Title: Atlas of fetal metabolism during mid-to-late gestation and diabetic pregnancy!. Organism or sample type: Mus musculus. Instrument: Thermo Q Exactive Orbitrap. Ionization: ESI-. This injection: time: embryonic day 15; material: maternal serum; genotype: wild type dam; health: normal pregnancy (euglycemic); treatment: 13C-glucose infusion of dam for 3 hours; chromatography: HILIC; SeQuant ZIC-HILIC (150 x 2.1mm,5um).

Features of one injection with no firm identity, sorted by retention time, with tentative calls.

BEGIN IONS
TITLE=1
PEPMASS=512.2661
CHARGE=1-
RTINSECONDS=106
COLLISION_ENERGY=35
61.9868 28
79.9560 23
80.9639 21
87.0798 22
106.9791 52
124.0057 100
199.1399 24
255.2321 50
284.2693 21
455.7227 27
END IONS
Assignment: Ion formula probably C26H42NO7S-. Some main peaks are unassigned, so the spectrum may be mixed.

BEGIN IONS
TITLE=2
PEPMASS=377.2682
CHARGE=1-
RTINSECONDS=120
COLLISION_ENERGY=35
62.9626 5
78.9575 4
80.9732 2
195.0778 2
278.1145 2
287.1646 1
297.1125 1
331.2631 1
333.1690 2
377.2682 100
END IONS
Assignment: Neutral losses: CH2O2 to 331.2631. Formula: undetermined. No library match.

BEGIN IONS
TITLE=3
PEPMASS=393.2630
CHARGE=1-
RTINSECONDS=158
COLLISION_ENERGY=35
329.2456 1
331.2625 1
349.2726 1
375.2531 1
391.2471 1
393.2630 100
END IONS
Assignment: C23H37O5-; most likely C23H38O5 as [M-H]-. No structure assigned.

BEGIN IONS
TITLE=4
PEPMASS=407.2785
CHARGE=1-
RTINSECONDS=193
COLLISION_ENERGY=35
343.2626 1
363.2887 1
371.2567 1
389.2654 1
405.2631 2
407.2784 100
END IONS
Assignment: Ion formula C24H39O5-; adduct and structure open.

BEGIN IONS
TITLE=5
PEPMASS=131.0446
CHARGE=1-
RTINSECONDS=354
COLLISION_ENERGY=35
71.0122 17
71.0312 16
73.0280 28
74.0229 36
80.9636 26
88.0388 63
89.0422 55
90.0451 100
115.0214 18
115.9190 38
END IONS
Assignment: Neutral losses: HNCO to 88.0388. Formula: undetermined. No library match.

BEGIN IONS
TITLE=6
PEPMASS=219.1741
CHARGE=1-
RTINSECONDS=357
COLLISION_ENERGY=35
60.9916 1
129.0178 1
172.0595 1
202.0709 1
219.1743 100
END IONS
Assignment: Ion formula probably C15H23O-.

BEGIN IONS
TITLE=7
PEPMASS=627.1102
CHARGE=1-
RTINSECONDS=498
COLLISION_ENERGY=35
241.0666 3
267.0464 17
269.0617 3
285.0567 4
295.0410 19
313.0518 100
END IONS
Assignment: The ion at 313.0518 would be the monomer if this is a proton-bound dimer. Tentative formulas, best first: C27H28ClO15-, score 0.25. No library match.

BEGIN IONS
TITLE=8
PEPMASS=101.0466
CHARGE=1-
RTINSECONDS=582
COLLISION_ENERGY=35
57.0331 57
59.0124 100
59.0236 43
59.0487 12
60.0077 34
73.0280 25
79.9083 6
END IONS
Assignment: Ion formula probably C2H5N4O-. Confidence 0.62. The spectrum may be mixed.

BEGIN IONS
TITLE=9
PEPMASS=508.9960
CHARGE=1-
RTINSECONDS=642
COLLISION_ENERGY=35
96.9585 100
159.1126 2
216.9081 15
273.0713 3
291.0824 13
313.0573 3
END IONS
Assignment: Likely inorganic or metal-containing ion. Confidence 0.80.

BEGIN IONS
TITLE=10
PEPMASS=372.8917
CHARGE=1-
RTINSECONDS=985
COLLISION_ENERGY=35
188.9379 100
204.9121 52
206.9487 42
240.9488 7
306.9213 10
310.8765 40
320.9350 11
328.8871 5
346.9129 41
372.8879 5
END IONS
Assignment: Likely inorganic or metal-containing ion. Confidence 0.80. The spectrum may be mixed.

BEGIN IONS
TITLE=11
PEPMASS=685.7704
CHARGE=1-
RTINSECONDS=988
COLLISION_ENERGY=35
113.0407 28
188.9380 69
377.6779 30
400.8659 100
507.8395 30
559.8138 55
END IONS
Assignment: Likely inorganic or metal-containing ion. Confidence 0.65.

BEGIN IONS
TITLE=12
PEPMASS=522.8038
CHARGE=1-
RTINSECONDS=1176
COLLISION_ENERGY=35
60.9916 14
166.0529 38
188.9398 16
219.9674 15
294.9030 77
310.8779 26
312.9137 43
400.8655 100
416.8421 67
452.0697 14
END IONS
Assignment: Likely inorganic or metal-containing ion. Confidence 0.80.

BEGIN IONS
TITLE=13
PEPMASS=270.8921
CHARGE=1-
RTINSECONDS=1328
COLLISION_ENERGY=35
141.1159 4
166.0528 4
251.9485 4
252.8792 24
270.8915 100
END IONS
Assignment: Likely inorganic or metal-containing ion. Confidence 0.65.
